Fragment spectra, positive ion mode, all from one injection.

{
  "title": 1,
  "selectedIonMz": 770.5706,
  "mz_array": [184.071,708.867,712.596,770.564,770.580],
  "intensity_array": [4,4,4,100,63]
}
Best ion formula, uncertain: C43H81NO8P+. Retention time: 8.4 min.

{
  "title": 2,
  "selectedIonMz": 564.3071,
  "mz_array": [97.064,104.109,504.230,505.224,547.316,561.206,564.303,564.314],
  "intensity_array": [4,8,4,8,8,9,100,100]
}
Best ion formula, uncertain: C28H48NNaO7P+. Another ion of the same compound would help confirm this. Retention time: 1.8 min.

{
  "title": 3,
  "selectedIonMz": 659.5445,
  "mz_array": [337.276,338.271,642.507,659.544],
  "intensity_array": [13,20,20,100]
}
Reads as inorganic or metal-containing ion. Confidence 0.65. Retention time: 10.6 min.

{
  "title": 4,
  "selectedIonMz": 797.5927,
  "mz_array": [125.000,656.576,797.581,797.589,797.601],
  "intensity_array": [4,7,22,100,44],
  "annotation": ["","C41H79KNO2+","","C43H87KN2O6P+ (precursor)","C43H87KN2O6P+ (precursor)"]
}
Tentatively the lipid SM 38:1;O2 (C43H87N2O6P, [M+K]+). Another ion of the same compound would help confirm this. Confidence 0.59. Retention time: 12.9 min.

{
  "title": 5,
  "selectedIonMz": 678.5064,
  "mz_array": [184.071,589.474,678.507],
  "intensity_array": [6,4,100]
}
Best ion formula, uncertain: C36H73NO8P+. Confidence 0.83. Retention time: 7.4 min.

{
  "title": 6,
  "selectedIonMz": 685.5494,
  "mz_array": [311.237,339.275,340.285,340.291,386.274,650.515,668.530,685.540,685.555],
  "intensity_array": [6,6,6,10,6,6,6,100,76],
  "annotation": ["C22H31O+","","C20H38NO3+","","","C42H68NO4+ loss of H2O + NH3","C42H70NO5+ loss of NH3","","C42H73N2O5+ (precursor)"]
}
Best ion formula, uncertain: C42H73N2O5+. Confidence 0.70. Retention time: 11.5 min.

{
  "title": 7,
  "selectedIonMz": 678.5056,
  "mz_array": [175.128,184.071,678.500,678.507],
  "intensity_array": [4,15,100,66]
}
Best ion formula, uncertain: C36H73NO8P+. Retention time: 7.4 min.

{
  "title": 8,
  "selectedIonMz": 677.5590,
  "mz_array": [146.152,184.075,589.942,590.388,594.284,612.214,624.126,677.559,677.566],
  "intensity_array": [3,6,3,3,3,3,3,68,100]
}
Ion C37H78N2O6P+, likely [M+H]+ of C37H77N2O6P; structure open. Retention time: 8.1 min.

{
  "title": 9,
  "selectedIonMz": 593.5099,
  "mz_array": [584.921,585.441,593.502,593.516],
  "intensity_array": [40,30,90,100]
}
Reads as inorganic or metal-containing ion. Confidence 0.80. Retention time: 5.4 min.

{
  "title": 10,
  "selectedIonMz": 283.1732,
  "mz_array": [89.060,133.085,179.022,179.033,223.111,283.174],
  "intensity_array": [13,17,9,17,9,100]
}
Best ion formula, uncertain: C12H27O7+. This scan alone may not settle the call. Retention time: 17.8 min.

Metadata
Organism or sample type: Homo sapiens
Preparation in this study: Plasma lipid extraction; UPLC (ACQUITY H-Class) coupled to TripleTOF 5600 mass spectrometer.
Material: plasma
Clinical group: cervical intraepithelial neoplasia grade 2/3
Data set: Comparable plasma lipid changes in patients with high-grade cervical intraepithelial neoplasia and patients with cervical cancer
Keywords: Cervical cancer, Lipid metabolism
MassIVE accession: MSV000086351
